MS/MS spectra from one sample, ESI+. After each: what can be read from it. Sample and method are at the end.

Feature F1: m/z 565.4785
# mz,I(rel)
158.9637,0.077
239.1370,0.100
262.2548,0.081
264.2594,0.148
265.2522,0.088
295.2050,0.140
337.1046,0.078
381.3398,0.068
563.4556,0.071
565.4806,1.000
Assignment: Best ion formula, uncertain: C33H66NaO5+. This ion alone may not settle the call. Eluted at 12.7 min.

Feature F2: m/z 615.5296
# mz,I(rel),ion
95.0803,0.054,
301.1740,0.054,
303.1913,0.059,C17H28NaO3+
309.2754,0.299,C18H38NaO2+
310.2758,0.066,
311.2840,0.049,
329.2411,0.050,
333.2737,0.231,C20H38NaO2+
613.5109,0.254,
615.5293,1.000,precursor
Assignment: Best ion formula, uncertain: C38H72NaO4+. (p = 0.64). Eluted at 12.7 min.

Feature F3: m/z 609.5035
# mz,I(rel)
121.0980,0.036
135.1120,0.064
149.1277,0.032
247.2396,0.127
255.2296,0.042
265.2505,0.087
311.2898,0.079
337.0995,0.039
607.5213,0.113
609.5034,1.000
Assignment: Best ion formula, uncertain: C37H69O6+. A better scan would help confirm this. Eluted at 12.7 min.

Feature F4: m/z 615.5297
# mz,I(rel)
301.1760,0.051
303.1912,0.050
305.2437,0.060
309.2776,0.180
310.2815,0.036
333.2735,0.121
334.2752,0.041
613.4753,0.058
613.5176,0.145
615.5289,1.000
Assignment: Best ion formula, uncertain: C38H72NaO4+. A better scan would help confirm this. Eluted at 12.7 min.

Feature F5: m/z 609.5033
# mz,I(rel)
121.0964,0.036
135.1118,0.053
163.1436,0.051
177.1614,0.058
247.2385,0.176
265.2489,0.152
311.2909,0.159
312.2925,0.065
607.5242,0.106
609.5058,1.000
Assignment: Best ion formula, uncertain: C37H69O6+. A better scan would help confirm this. Eluted at 12.7 min.

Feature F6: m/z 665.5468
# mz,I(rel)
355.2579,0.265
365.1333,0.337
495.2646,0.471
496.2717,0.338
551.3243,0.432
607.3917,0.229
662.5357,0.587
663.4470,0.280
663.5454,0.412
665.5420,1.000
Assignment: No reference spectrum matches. Formula: undetermined. Eluted at 12.7 min.

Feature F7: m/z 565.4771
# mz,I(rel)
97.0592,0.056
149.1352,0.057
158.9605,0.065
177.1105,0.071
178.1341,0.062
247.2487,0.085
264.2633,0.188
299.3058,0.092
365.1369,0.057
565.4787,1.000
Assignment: Best ion formula, uncertain: C33H66NaO5+. This ion alone may not settle the call. Eluted at 12.7 min.

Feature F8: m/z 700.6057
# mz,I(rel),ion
175.1324,0.063,C9H19O3+
177.1083,0.040,
231.1578,0.040,C12H23O4+
307.2611,1.000,C20H35O2+
308.2642,0.251,
445.2710,0.043,
487.3210,0.039,
679.4575,0.057,
697.5547,0.125,
698.5632,0.082,
Assignment: Best ion formula, uncertain: C41H82NO7+. (p = 0.59). Eluted at 12.8 min.

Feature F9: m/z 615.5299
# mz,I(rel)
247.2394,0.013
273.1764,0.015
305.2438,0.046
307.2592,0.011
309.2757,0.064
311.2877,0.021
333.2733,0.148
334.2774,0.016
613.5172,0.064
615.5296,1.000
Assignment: Best ion formula, uncertain: C38H72NaO4+. A better scan would help confirm this. Eluted at 12.8 min.

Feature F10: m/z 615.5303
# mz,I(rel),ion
247.2390,0.021,
248.2399,0.016,
275.1601,0.032,C15H24NaO3+
305.2418,0.036,
309.2747,0.053,C18H38NaO2+
310.2810,0.018,
333.2739,0.140,C20H38NaO2+
334.2798,0.022,
613.5176,0.047,
615.5306,1.000,precursor
Assignment: Likely 12-[(Z)-icos-11-enoyl]oxyoctadecanoic acid, CCCCCCCCC=CCCCCCCCCCC(=O)OC(CCCCCC)CCCCCCCCCCC(=O)O or a close isomer (C38H72O4, [M+Na]+). (p = 0.87). Eluted at 12.8 min.

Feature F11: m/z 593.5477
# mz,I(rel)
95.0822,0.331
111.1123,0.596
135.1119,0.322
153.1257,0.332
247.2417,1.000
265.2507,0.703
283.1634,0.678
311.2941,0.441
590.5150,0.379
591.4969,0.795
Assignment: Best ion formula, uncertain: C38H73O4+. Much of the strong signal is not assigned to this ion. Eluted at 12.8 min.

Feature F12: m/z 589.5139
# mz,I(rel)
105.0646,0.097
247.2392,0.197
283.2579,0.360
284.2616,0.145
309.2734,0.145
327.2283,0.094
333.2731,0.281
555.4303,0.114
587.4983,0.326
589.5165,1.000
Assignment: The ion is C36H70NaO4+. A better scan would help confirm this. Eluted at 12.8 min.

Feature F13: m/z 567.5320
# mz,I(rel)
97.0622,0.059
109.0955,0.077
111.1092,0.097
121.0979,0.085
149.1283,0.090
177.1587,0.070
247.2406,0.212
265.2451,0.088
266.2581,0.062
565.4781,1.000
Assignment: The ion is C36H71O4+. A better scan would help confirm this. Much of the strong signal is not assigned to this ion. Eluted at 12.8 min.

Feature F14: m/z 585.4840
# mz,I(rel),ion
109.0963,0.061,
135.1143,0.065,
247.2398,0.206,
265.2518,0.170,C18H33O+
283.2603,0.054,
303.2277,0.223,C18H32NaO2+
305.2424,0.059,
311.2918,0.137,
333.2740,0.049,C20H38NaO2+
585.4848,1.000,precursor
Assignment: The ion is C36H66NaO4+. A better scan would help confirm this. (p = 0.94). Eluted at 12.9 min.
Structure candidates for C36H66O4 [M+Na]+, most likely first: [(Z)-octadec-9-enoyl] (Z)-octadec-9-eneperoxoate, CCCCCCCCC=CCCCCCCCC(=O)OOC(=O)CCCCCCCC=CCCCCCCCC, p=0.15; something else, p=0.85

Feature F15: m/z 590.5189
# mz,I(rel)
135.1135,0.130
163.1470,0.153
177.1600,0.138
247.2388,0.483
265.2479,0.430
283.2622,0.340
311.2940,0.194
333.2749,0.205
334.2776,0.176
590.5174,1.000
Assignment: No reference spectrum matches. Formula: undetermined. Low-mass fragments fit 163.1470 C12H19+. Eluted at 12.9 min.

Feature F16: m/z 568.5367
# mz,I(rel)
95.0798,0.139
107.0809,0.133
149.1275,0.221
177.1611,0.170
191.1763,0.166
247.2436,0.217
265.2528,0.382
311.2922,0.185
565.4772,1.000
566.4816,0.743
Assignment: Best ion formula, uncertain: C36H71O4+. What was isolated is the M+1 isotope of that ion. Eluted at 12.9 min.

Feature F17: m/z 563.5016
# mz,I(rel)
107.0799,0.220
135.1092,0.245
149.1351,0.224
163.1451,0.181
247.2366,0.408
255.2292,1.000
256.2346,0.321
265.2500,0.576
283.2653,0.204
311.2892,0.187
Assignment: Best ion formula, uncertain: C36H67O4+. Much of the strong signal is not assigned to this ion. Eluted at 13.1 min.

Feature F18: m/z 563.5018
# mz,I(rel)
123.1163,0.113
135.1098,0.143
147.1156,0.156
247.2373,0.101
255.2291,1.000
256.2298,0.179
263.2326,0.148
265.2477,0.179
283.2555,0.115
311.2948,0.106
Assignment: Best ion formula, uncertain: C36H67O4+. Much of the strong signal is not assigned to this ion. Eluted at 13.1 min.

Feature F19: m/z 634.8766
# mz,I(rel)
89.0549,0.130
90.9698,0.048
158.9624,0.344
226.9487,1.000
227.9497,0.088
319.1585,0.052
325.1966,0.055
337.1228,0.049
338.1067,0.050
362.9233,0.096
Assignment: Likely inorganic or metal-containing ion. A better scan would help confirm this. (p = 0.78). Eluted at 13.3 min.

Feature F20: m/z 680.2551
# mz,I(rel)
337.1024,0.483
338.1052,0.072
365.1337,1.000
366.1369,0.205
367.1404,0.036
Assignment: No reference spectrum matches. Tentative formulas, best first: C36H39N3NaO9+, score 0.08. Eluted at 13.3 min.

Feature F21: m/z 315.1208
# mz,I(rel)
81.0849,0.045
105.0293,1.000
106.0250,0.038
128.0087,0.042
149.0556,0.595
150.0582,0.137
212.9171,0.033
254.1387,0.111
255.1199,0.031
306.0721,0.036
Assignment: The ion is C18H19O5+. Much of the strong signal is not assigned to this ion. Eluted at 13.4 min.

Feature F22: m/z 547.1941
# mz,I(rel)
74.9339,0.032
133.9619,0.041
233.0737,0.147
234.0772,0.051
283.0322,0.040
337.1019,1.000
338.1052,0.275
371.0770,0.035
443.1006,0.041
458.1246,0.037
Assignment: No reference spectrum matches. Tentative formulas, best first: C23H35N2O11S+, score 0.14. Eluted at 13.7 min.

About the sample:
Sample origin: Homo sapiens
Instrument: maXis
Study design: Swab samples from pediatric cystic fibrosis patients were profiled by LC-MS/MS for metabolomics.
Method: maXis LC-MS/MS
Clinical group: pediatric cystic fibrosis
Study: Pediatric CF samples
Tags: Cystic fibrosis, pediatric
MassIVE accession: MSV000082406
